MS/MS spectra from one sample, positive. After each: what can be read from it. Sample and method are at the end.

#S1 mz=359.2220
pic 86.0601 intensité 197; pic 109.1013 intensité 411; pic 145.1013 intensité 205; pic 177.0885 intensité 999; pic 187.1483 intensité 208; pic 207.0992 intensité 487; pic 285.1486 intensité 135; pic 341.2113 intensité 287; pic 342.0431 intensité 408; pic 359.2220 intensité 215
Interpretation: C22H31O4+; most likely C22H30O4 as [M+H]+. No structure assigned. Some main peaks are unassigned, so the spectrum may be mixed. Eluted at 4.5 min.

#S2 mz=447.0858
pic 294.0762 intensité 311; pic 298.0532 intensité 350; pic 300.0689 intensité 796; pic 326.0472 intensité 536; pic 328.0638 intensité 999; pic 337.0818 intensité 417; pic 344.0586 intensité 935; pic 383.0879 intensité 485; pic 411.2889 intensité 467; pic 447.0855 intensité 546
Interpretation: C20H19N2O8S+; most likely C20H18N2O8S as [M+H]+. No structure assigned. Confidence 0.80. Eluted at 4.7 min.
Fragment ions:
447.0855 = precursor
383.0879 = C19H15N2O7+ (loss of CH4OS)
344.0586 = C17H14NO5S+ (loss of C3H5NO3)
337.0818 = C18H13N2O5+ (loss of C2H6O3S)
328.0638 = C17H14NO4S+ (loss of C3H5NO4)
300.0689 = C16H14NO3S+ (loss of C4H5NO5)
298.0532 = C16H12NO3S+ (loss of C4H7NO5)
294.0762 = C17H12NO4+ (loss of C3H7NO4S)

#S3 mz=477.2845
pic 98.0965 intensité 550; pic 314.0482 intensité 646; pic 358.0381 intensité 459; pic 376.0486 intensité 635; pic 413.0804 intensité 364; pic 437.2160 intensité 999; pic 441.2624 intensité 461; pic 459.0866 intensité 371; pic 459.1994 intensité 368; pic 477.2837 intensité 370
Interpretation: C27H41O7+; most likely C27H40O7 as [M+H]+. No structure assigned. Some main peaks are unassigned, so the spectrum may be mixed. Eluted at 4.7 min.

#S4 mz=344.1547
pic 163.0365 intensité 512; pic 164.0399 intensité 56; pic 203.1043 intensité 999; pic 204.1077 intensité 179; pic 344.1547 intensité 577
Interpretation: C18H24NaO5+; most likely C18H24O5 as [M+Na]+. No structure assigned. The selected precursor is its M+1 isotope peak. Confidence 0.72. Eluted at 4.5 min.

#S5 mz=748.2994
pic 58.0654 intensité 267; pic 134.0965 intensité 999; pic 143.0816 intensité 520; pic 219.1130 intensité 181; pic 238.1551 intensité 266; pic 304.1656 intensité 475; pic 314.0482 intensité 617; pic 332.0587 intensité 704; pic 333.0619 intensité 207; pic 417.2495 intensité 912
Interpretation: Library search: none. Ranked ion formulas (unconfirmed): C44H43N3NaO7+ 0.09. Low-mass fragments fit 143.0816 C6H11N2O2+, 134.0965 C9H12N+, 58.0654 C3H8N+. Eluted at 4.6 min.

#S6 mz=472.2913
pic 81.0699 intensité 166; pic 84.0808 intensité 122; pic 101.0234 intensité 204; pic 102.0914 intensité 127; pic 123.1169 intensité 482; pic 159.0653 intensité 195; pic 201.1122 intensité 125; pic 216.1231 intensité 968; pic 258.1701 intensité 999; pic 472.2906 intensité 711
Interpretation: Ion formula probably C24H42NO8+. This scan alone may not settle the call. Confidence 0.70. Eluted at 4.5 min.
Fragment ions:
472.2906 = precursor
258.1701 = C13H24NO4+
216.1231 = C10H18NO4+
201.1122 = C10H17O4+
159.0653 = C7H11O4+
123.1169 = C9H15+
102.0914 = C5H12NO+
101.0234 = C4H5O3+
84.0808 = C5H10N+
81.0699 = C6H9+

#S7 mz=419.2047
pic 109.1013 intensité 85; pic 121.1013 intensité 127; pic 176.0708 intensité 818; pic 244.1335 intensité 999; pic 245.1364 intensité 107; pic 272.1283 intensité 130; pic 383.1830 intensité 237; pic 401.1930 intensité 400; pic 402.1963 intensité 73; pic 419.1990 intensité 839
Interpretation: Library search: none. Formula: undetermined. Losses from the precursor: 2 H2O to 383.1830. Low-mass fragments fit 109.1013 C8H13+. Eluted at 4.5 min.

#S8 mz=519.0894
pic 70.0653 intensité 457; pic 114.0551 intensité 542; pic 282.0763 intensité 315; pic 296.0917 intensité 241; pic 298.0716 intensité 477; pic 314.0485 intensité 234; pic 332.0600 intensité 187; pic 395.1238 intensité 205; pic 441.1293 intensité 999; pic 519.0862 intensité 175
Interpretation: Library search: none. Ranked ion formulas (unconfirmed): C23H23N2O8S2+ 0.34. Low-mass fragments fit 114.0551 C5H8NO2+, 70.0653 C4H8N+. Eluted at 4.5 min.

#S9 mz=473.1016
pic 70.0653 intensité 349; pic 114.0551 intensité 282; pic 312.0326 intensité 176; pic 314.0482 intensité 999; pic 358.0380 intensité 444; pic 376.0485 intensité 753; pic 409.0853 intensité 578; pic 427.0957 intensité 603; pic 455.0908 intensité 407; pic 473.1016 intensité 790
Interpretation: C22H21N2O8S+; most likely C22H20N2O8S as [M+H]+. No structure assigned. Confidence 0.81. Eluted at 4.7 min.
Fragment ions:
473.1016 = precursor
455.0908 = C22H19N2O7S+ (loss of H2O)
427.0957 = C21H19N2O6S+ (loss of CH2O2)
409.0853 = C21H17N2O5S+ (loss of CH2O2 + H2O)
376.0485 = C17H14NO7S+ (loss of C5H7NO)
358.0380 = C17H12NO6S+ (loss of C5H9NO2)
314.0482 = C16H12NO4S+ (loss of C6H9NO4)
312.0326 = C16H10NO4S+ (loss of C6H11NO4)
114.0551 = C5H8NO2+
70.0653 = C4H8N+

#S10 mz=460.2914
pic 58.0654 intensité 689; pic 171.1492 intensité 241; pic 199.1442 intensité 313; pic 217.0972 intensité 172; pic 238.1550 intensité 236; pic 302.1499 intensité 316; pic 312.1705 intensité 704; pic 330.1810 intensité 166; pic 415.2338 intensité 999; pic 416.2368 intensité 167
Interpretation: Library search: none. Formula: undetermined. Losses from the precursor: C2H7N to 415.2338. Low-mass fragments fit 171.1492 C9H19N2O+, 58.0654 C3H8N+. Eluted at 4.6 min.

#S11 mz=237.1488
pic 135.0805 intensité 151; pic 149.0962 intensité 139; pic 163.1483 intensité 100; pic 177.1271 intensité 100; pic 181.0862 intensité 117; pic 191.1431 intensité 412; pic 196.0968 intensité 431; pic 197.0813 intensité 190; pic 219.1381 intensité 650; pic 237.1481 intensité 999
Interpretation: C14H21O3+; most likely C14H20O3 as [M+H]+. No structure assigned. Confidence 0.80. Eluted at 4.5 min.
Fragment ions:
237.1481 = precursor
219.1381 = C14H19O2+ (loss of H2O)
191.1431 = C13H19O+ (loss of CH2O2)
181.0862 = C10H13O3+ (loss of C4H8)
177.1271 = C12H17O+ (loss of C2H4O2)
163.1483 = C12H19+ (loss of C2H2O3)
149.0962 = C10H13O+ (loss of C4H8O2)
135.0805 = C9H11O+ (loss of C5H10O2)

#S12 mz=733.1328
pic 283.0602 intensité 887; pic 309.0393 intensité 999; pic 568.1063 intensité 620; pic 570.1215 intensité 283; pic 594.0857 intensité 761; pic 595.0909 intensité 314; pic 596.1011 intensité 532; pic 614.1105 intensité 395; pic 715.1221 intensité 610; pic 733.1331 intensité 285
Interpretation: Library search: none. Formula: undetermined. Losses from the precursor: H2O to 715.1221. Eluted at 4.7 min.

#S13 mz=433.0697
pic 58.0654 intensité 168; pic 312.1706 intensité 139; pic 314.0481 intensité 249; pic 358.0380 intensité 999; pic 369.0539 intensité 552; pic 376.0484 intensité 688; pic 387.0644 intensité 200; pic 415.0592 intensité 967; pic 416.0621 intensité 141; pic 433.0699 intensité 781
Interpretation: C19H17N2O8S+; most likely C19H16N2O8S as [M+H]+. No structure assigned. This scan alone may not settle the call. Confidence 0.72. Eluted at 4.6 min.
Fragment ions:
433.0699 = precursor
415.0592 = C19H15N2O7S+ (loss of H2O)
387.0644 = C18H15N2O6S+ (loss of CH2O2)
376.0484 = C17H14NO7S+ (loss of C2H3NO)
369.0539 = C18H13N2O5S+ (loss of CH2O2 + H2O)
358.0380 = C17H12NO6S+ (loss of C2H5NO2)
314.0481 = C16H12NO4S+ (loss of C3H5NO4)
58.0654 = C3H8N+

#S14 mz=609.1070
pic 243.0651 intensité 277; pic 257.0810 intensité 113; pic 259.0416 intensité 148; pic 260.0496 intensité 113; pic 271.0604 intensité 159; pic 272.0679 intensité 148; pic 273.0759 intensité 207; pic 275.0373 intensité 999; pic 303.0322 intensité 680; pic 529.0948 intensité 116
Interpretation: Ion formula probably C30H25O12S+. This scan alone may not settle the call. Confidence 0.85. Eluted at 4.6 min.
Fragment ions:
529.0948 = C29H21O8S+ (loss of CH4O4)
303.0322 = C15H11O5S+
275.0373 = C14H11O4S+
273.0759 = C15H13O5+
272.0679 = C15H12O5+•
271.0604 = C15H11O5+
260.0496 = C14H12O3S+•
259.0416 = C14H11O3S+
257.0810 = C15H13O4+
243.0651 = C14H11O4+

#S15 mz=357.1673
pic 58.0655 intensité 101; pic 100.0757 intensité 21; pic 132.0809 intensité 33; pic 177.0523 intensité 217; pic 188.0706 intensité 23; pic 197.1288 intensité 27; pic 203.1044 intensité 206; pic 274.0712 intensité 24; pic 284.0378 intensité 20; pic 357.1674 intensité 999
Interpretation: C19H26NaO5+; most likely C19H26O5 as [M+Na]+. No structure assigned. This scan alone may not settle the call. Confidence 0.86. Eluted at 4.7 min.
Fragment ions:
357.1674 = precursor
203.1044 = C11H16NaO2+ (loss of C8H10O3)
177.0523 = C8H10NaO3+ (loss of C11H16O2)

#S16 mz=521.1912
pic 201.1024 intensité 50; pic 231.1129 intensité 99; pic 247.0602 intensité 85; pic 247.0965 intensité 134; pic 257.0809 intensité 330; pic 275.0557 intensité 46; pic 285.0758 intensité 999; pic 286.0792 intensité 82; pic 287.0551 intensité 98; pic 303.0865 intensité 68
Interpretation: Ion formula probably C28H29N2O8+. Confidence 0.83. Eluted at 4.6 min.
Fragment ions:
303.0865 = C16H15O6+
287.0551 = C15H11O6+
285.0758 = C16H13O5+
275.0557 = C14H11O6+
257.0809 = C15H13O4+
247.0965 = C14H15O4+
247.0602 = C13H11O5+
231.1129 = C13H15N2O2+
201.1024 = C12H13N2O+

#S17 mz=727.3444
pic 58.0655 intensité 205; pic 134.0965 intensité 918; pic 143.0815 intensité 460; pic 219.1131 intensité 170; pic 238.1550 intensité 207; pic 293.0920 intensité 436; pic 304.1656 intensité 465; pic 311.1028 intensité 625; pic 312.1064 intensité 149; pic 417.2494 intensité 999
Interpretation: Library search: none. Formula: undetermined. Low-mass fragments fit 143.0815 C6H11N2O2+, 134.0965 C9H12N+, 58.0655 C3H8N+. Eluted at 4.6 min.

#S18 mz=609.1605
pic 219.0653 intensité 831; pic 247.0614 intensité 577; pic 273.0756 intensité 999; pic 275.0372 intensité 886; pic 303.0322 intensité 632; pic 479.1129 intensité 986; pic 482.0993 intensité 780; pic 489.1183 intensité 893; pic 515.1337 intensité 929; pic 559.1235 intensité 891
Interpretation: Ion formula probably C31H29O13+. Confidence 0.90. Eluted at 4.5 min.
Fragment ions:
559.1235 = C30H23O11+ (loss of CH6O2)
515.1337 = C29H23O9+ (loss of C2H6O4)
489.1183 = C27H21O9+ (loss of C4H8O4)
482.0993 = C28H18O8+•
479.1129 = C29H19O7+ (loss of C2H10O6)
273.0756 = C15H13O5+
219.0653 = C12H11O4+

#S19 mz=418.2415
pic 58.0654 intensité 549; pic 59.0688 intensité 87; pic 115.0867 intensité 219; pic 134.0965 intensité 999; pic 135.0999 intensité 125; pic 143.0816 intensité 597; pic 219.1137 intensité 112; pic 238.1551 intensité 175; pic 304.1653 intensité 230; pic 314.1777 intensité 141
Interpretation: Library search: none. Formula: undetermined. Low-mass fragments fit 143.0816 C6H11N2O2+, 134.0965 C9H12N+, 115.0867 C5H11N2O+, 58.0654 C3H8N+. Eluted at 4.6 min.

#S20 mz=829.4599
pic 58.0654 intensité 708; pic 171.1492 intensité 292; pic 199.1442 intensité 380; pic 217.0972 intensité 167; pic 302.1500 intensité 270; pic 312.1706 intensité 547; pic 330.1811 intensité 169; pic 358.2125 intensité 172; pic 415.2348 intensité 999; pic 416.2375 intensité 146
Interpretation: Ion formula probably C44H61N8O8+. Confidence 0.81. Eluted at 4.6 min.
Fragment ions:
358.2125 = C20H28N3O3+
330.1811 = C18H24N3O3+
312.1706 = C18H22N3O2+
302.1500 = C16H20N3O3+
217.0972 = C12H13N2O2+
199.1442 = C10H19N2O2+
171.1492 = C9H19N2O+
58.0654 = C3H8N+

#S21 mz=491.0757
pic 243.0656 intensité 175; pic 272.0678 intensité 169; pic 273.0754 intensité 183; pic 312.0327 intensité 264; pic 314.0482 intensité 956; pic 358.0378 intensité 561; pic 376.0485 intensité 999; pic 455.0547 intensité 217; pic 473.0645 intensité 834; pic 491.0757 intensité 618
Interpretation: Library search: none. Ranked ion formulas (unconfirmed): C21H19N2O10S+ 0.40. Losses from the precursor: H2O to 473.0645, 2 H2O to 455.0547. Eluted at 4.5 min.

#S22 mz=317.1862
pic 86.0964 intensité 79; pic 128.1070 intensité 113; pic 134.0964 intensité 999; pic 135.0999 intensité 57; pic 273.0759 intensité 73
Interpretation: Ion formula probably C18H25N2O3+. Likely class: Carboxylic acids and derivatives. Confidence 0.89. Eluted at 4.4 min.
Fragment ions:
134.0964 = C9H12N+ (loss of C9H13NO3)
128.1070 = C7H14NO+ (loss of C11H11NO2)
86.0964 = C5H12N+
Chance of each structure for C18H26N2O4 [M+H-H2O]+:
Simplicilliumtide H, CCC(C)C(NC(C)=O)C(=O)N(C)C(Cc1ccccc1)C(=O)O 0.34
CC(=O)NC(CC(C)C)C(=O)N(C)C(Cc1ccccc1)C(=O)O (in silico) 0.06
something else 0.60

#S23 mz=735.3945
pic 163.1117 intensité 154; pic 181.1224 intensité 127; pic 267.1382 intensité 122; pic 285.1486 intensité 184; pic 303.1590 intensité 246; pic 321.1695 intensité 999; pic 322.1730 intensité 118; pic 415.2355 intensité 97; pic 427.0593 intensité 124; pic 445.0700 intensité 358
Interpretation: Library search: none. Formula: undetermined. Low-mass fragments fit 163.1117 C11H15O+. Eluted at 4.6 min.

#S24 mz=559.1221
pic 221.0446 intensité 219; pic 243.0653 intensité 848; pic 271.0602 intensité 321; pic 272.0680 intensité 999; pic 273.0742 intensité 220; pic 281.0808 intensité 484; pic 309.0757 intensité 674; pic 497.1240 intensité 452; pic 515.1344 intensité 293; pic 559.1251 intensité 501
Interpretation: C30H23O11+; most likely C30H22O11 as [M+H]+. No structure assigned. Confidence 0.81. Eluted at 4.7 min.
Fragment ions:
559.1251 = precursor
515.1344 = C29H23O9+ (loss of CO2)
497.1240 = C29H21O8+ (loss of CH2O3)
309.0757 = C18H13O5+
281.0808 = C17H13O4+
272.0680 = C15H12O5+•
271.0602 = C15H11O5+
243.0653 = C14H11O4+
221.0446 = C11H9O5+

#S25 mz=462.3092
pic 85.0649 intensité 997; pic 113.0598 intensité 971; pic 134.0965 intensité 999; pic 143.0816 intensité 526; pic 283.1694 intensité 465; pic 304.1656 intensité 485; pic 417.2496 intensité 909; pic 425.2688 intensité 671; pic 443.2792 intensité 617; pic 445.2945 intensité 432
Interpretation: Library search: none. Formula: undetermined. Low-mass fragments fit 143.0816 C6H11N2O2+, 134.0965 C9H12N+, 113.0598 C6H9O2+, 85.0649 C5H9O+. Eluted at 4.6 min.

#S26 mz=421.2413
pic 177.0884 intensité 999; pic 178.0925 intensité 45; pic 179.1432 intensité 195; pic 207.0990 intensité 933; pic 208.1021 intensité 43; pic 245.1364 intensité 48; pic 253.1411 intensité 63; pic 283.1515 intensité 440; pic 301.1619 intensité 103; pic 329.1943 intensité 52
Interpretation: Likely COCOCN(COC)c1nc(N(COC)COC)nc(N(COC)COC)n1 (C16H32N6O7, [M+H]+). Likely class: Organonitrogen compounds. Confidence 0.74. Eluted at 4.5 min.
Fragment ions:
329.1943 = C13H25N6O4+ (loss of C3H8O3)
301.1619 = C11H21N6O4+ (loss of C5H12O3)
245.1364 = C8H17N6O3+ (loss of C8H16O4)
207.0990 = C8H11N6O+
179.1432 = C12H19O+
177.0884 = C7H9N6+
Chance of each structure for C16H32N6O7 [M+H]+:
COCOCN(COC)c1nc(N(COC)COC)nc(N(COC)COC)n1 0.74
something else 0.26

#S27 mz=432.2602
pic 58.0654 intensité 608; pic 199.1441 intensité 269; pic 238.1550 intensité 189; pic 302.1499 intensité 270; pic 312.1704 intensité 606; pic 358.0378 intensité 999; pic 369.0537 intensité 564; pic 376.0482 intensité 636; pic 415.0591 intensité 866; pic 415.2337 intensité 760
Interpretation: Composition C22H34N5O4+; not identified further. Some main peaks are unassigned, so the spectrum may be mixed. Eluted at 4.6 min.

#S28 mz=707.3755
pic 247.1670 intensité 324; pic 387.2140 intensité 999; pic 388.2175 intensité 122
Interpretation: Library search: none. Ranked ion formulas (unconfirmed): C39H56NaO10+ 0.17. Eluted at 4.5 min.

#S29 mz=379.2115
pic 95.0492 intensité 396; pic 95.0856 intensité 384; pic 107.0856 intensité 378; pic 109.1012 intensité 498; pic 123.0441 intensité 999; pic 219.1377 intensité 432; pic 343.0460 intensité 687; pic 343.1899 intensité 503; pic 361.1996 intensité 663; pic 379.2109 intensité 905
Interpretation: C21H31O6+; most likely C21H30O6 as [M+H]+. No structure assigned. Confidence 0.80. Eluted at 4.5 min.
Fragment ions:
379.2109 = precursor
343.1899 = C21H27O4+ (loss of 2 H2O)
219.1377 = C14H19O2+ (loss of C7H12O4)
123.0441 = C7H7O2+
109.1012 = C8H13+
107.0856 = C8H11+
95.0856 = C7H11+
95.0492 = C6H7O+

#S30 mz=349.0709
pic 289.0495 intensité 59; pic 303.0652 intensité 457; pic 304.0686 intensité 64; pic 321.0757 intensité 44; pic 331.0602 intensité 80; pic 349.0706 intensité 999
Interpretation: C20H13O6+; most likely C20H12O6 as [M+H]+. No structure assigned. Confidence 0.85. Eluted at 4.4 min.
Fragment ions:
349.0706 = precursor
331.0602 = C20H11O5+ (loss of H2O)
321.0757 = C19H13O5+ (loss of CO)
303.0652 = C19H11O4+ (loss of CH2O2)
Chance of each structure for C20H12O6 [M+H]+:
O=c1ccc2c3c4c(c(O)cc3c3ccc(O)c1c3-2)C(O)C1OC1C=4O 0.18
Daldinone B, O=C1C(O)c2c(O)cc3c(c2C2OC12)-c1ccc(O)c2c(O)ccc-3c12 0.04
Altertoxin III, O=C1c2c(O)ccc3c2C(c2ccc(O)c4c2C3C2OC2C4=O)C2OC12 0.04
O=C1c2c(O)ccc3c2C(C2OC12)C1c2c-3ccc(O)c2C(=O)C2OC21 (in silico) 0.04
something else 0.70

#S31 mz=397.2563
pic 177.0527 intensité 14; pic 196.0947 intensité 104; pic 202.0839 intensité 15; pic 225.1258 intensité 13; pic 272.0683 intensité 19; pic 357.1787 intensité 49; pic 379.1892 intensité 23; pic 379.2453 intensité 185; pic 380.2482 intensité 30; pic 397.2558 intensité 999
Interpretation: C20H38NaO6+; most likely C20H38O6 as [M+Na]+. No structure assigned. This scan alone may not settle the call. Confidence 0.86. Eluted at 4.4 min.
Fragment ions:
397.2558 = precursor
379.2453 = C20H36NaO5+ (loss of H2O)

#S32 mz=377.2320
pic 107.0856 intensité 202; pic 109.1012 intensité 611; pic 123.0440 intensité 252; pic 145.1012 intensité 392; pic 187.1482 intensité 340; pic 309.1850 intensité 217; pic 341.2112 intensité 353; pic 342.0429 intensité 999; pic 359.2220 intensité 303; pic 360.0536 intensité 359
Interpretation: C22H33O5+; most likely C22H32O5 as [M+H]+. No structure assigned. Likely class: Prenol lipids. Confidence 0.81. Eluted at 4.6 min.
Fragment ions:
359.2220 = C22H31O4+ (loss of H2O)
341.2112 = C22H29O3+ (loss of 2 H2O)
309.1850 = C21H25O2+ (loss of CH8O3)
187.1482 = C14H19+ (loss of C8H14O5)
145.1012 = C11H13+
123.0440 = C7H7O2+
109.1012 = C8H13+
107.0856 = C8H11+

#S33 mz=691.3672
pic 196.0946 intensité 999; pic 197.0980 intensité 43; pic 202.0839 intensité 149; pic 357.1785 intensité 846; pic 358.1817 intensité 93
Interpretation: Ion formula probably C36H52N4NaO8+. Likely class: Carboxylic acids and derivatives. Confidence 0.67. Eluted at 4.4 min.
Fragment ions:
357.1785 = C18H26N2NaO4+
202.0839 = C10H13NNaO2+
196.0946 = C8H15NNaO3+

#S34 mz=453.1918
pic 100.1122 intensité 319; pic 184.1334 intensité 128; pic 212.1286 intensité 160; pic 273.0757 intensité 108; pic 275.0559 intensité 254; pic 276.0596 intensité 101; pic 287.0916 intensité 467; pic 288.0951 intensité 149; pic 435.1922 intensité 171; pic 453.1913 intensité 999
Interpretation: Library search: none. Formula: undetermined. Low-mass fragments fit 100.1122 C6H14N+. Eluted at 4.6 min.

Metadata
Species: Alternaria
Acquired on: Q Exactive
Run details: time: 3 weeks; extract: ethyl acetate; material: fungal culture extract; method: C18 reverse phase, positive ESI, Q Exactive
Study: Chemical and Genetic Fungal Diversity
MassIVE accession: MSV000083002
